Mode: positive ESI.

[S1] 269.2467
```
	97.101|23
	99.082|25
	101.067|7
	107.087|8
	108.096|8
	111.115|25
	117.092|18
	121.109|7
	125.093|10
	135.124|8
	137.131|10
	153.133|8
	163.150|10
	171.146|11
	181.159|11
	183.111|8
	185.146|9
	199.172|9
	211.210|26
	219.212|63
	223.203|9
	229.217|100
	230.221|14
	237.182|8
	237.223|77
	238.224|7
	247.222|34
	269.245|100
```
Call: The ion is C17H33O2+. This scan alone may not settle the call. Retention 6.9 min.

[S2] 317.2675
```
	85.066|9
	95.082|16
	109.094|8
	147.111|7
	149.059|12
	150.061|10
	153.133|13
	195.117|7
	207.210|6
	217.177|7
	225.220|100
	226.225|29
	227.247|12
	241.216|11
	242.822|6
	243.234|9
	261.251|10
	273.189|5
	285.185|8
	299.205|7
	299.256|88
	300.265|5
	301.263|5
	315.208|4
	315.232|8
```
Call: Tentatively the lipid MG 15:0 (C18H36O4, [M+H]+). This scan alone may not settle the call. Confidence 0.54. Retention 6.9 min.
Fragment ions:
- m/z 207.210 C15H27+
- m/z 225.220 C15H29O+ (loss of C3H8O3)
- m/z 241.216 C15H29O2+ (loss of C3H8O2)
- m/z 299.256 C18H35O3+ (loss of H2O)

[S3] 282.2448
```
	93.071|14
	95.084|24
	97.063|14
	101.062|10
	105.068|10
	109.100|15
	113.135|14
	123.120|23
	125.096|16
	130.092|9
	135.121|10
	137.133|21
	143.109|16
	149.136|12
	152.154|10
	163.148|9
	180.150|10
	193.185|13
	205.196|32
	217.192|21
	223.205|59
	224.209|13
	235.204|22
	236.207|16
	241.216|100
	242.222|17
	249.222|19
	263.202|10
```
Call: Best ion formula, uncertain: C17H32NO2+. This scan alone may not settle the call. Confidence 0.82. Retention 6.9 min.
Possible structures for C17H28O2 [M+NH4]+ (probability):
- 3,7,11-Trimethyl-2,6,10-dodecatrienyl acetate, CC(=O)OCC=C(C)CCC=C(C)CCC=C(C)C: 0.18
- Cedryl acetate, CC(=O)OC1(C)CCC23CC1C(C)(C)C2CCC3C: 0.07
- something else: 0.75
Fragment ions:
- m/z 95.084 C7H11+
- m/z 97.063 C6H9O+
- m/z 109.100 C8H13+
- m/z 125.096 C8H13O+
- m/z 137.133 C10H17+
- m/z 163.148 C12H19+
- m/z 223.205 C15H27O+ (loss of C2H5NO)
- m/z 235.204 C16H27O+ (loss of CH5NO)
- m/z 241.216 C15H29O2+ (loss of C2H3N)

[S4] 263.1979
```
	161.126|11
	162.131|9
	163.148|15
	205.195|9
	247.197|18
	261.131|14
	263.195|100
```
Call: The ion is C15H28NaO2+. Another ion of the same compound would help confirm this. Retention 6.9 min.

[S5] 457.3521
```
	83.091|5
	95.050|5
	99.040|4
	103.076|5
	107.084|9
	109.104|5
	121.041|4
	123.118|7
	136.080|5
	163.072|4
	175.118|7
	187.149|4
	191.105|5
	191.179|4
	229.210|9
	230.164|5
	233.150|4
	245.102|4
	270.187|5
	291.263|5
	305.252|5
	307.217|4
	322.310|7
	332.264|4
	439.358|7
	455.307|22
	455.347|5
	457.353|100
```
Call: Fragments with one fitting formula: 103.076 C5H11O2+, 95.050 C6H7O+. No confident formula. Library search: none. Retention 6.9 min.

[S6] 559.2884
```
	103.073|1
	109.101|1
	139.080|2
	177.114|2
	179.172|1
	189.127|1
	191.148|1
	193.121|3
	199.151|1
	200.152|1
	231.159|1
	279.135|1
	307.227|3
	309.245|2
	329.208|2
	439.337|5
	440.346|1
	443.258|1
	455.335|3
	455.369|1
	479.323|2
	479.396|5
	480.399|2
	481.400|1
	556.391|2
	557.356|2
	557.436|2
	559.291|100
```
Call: Precursor loses HPO3 to 479.323. Fragments with one fitting formula: 109.101 C8H13+. No confident formula. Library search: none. Retention 6.9 min.

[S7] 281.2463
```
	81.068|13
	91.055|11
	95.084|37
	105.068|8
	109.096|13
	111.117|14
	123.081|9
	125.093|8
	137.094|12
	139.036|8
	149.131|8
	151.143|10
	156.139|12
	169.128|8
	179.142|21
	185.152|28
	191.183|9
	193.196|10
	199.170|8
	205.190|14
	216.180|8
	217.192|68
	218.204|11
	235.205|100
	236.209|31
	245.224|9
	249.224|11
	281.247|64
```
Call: Tentatively the lipid FA 16:2 ethyl ester (C18H32O2, [M+H]+). Confidence 0.62. Retention 6.9 min.
Fragment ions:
- m/z 81.068 C6H9+
- m/z 91.055 C7H7+
- m/z 95.084 C7H11+
- m/z 111.117 C8H15+
- m/z 123.081 C8H11O+
- m/z 137.094 C9H13O+
- m/z 149.131 C11H17+
- m/z 179.142 C12H19O+
- m/z 185.152 C11H21O2+ (loss of C7H12)
- m/z 199.170 C12H23O2+ (loss of C6H10)
- m/z 235.205 C16H27O+ (loss of C2H6O)
- m/z 245.224 C18H29+ (loss of 2 H2O)
- m/z 281.247 precursor

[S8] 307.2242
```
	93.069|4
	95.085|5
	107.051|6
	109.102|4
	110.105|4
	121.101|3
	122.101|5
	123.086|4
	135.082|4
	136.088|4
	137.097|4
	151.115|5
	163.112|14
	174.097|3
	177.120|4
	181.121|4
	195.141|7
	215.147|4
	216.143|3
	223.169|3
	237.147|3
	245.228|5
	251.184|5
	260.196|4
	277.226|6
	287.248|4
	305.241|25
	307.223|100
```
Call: Best ion formula, uncertain: C19H31O3+. This scan alone may not settle the call. Retention 6.9 min.

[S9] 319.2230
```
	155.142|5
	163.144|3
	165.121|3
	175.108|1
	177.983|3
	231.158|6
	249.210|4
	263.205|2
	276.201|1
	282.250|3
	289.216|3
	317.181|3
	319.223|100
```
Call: The ion is C18H32NaO3+. Another ion of the same compound would help confirm this. Retention 6.9 min.

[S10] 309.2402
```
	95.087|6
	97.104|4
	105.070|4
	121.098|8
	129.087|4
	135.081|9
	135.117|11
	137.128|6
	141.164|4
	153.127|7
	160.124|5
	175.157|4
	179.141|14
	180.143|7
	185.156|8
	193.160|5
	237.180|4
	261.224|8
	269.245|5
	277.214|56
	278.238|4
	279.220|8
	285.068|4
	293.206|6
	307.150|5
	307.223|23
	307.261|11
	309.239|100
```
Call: Best ion formula, uncertain: C19H33O3+. Confidence 0.58. Retention 7.0 min.
Fragment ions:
- m/z 105.070 C8H9+
- m/z 135.081 C9H11O+
- m/z 135.117 C10H15+
- m/z 141.164 C10H21+
- m/z 153.127 C10H17O+
- m/z 179.141 C12H19O+
- m/z 277.214 C18H29O2+ (loss of CH4O)
- m/z 309.239 precursor

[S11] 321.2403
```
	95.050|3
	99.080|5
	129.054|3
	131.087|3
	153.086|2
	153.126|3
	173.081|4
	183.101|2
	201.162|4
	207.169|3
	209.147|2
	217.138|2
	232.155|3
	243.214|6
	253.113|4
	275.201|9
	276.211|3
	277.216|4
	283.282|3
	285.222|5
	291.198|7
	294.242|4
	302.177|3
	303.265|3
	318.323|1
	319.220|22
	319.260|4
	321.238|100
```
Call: Best ion formula, uncertain: C20H33O3+. This scan alone may not settle the call. Retention 7.0 min.

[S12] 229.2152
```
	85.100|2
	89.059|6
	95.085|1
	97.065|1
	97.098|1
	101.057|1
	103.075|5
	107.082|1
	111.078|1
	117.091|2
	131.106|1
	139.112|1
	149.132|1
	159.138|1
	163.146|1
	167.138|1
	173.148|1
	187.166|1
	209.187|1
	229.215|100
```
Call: Likely the lipid FA 14:0 (C14H28O2, [M+H]+). Confidence 0.77. Retention 7.0 min.
Fragment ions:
- m/z 85.100 C6H13+
- m/z 95.085 C7H11+
- m/z 97.065 C6H9O+
- m/z 103.075 C5H11O2+
- m/z 117.091 C6H13O2+
- m/z 131.106 C7H15O2+ (loss of C7H14)
- m/z 149.132 C11H17+ (loss of C3H12O2)
- m/z 159.138 C9H19O2+ (loss of C5H10)
- m/z 229.215 precursor

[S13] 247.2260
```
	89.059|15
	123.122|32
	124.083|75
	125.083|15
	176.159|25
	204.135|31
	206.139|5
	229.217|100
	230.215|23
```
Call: Best ion formula, uncertain: C14H31O3+. Retention 7.0 min.

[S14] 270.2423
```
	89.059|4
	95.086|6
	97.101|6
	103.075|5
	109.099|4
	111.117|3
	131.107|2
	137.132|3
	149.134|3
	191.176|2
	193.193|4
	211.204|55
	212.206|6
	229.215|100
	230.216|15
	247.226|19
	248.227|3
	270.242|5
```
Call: Best ion formula, uncertain: C16H32NO2+. Confidence 0.84. Retention 7.0 min.
Fragment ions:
- m/z 95.086 C7H11+
- m/z 97.101 C7H13+
- m/z 103.075 C5H11O2+
- m/z 211.204 C14H27O+ (loss of C2H5NO)
- m/z 229.215 C14H29O2+ (loss of C2H3N)
- m/z 270.242 precursor

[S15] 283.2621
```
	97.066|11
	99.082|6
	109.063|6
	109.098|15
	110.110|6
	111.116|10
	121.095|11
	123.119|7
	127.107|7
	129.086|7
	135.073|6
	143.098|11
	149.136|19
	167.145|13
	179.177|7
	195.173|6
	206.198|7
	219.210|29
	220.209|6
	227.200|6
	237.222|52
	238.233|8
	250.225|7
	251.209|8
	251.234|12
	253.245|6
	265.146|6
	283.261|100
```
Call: Likely the lipid FA 16:1 ethyl ester (C18H34O2, [M+H]+). Retention 7.0 min.

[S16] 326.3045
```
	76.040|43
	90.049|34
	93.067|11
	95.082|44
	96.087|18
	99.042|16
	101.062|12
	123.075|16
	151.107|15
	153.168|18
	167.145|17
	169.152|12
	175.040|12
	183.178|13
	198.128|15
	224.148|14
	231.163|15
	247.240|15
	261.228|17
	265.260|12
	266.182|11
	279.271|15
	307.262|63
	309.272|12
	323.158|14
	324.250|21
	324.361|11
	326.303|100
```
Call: Best ion formula, uncertain: C20H40NO2+. Some main peaks are unassigned, so the spectrum may be mixed. Retention 7.0 min.

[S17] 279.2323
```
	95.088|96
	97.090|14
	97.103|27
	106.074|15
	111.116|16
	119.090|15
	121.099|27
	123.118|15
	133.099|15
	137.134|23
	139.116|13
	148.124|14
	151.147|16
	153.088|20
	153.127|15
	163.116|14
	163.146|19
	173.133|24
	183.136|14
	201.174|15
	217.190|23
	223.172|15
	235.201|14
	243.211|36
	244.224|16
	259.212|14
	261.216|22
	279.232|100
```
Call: The ion is C18H31O2+. Some main peaks are unassigned, so the spectrum may be mixed. Retention 7.0 min.

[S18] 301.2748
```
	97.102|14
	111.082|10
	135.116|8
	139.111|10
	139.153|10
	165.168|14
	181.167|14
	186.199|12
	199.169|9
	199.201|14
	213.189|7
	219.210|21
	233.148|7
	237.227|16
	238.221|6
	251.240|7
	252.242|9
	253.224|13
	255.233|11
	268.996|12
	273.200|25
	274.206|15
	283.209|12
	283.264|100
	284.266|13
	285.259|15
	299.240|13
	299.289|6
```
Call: Best ion formula, uncertain: C18H37O3+. Retention 7.1 min.

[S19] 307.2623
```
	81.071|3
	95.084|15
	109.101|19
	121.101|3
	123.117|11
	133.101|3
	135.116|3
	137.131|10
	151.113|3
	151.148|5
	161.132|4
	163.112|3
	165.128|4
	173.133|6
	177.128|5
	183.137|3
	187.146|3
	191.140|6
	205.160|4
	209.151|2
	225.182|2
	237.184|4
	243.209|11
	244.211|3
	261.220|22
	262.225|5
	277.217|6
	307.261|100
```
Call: Tentatively the lipid FA 18:3 ethyl ester (C20H34O2, [M+H]+). Confidence 0.59. Retention 7.1 min.
Fragment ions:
- m/z 81.071 C6H9+
- m/z 95.084 C7H11+
- m/z 109.101 C8H13+
- m/z 121.101 C9H13+
- m/z 123.117 C9H15+
- m/z 133.101 C10H13+
- m/z 135.116 C10H15+
- m/z 137.131 C10H17+
- m/z 151.148 C11H19+
- m/z 161.132 C12H17+
- m/z 163.112 C11H15O+
- m/z 183.137 C11H19O2+
- m/z 209.151 C13H21O2+ (loss of C7H14)
- m/z 237.184 C15H25O2+ (loss of C5H10)
- m/z 243.209 C18H27+ (loss of C2H8O2)
- m/z 261.220 C18H29O+ (loss of C2H6O)
- m/z 277.217 C18H29O2+ (loss of C2H6)
- m/z 307.261 precursor

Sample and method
Source: Homo sapiens
MS platform: maXis
Preparation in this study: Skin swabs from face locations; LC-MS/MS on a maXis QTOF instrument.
Sample metadata: material: facial skin swab; time: day 1, 24 hours after first use; treatment: Colgate facial cleanser
Data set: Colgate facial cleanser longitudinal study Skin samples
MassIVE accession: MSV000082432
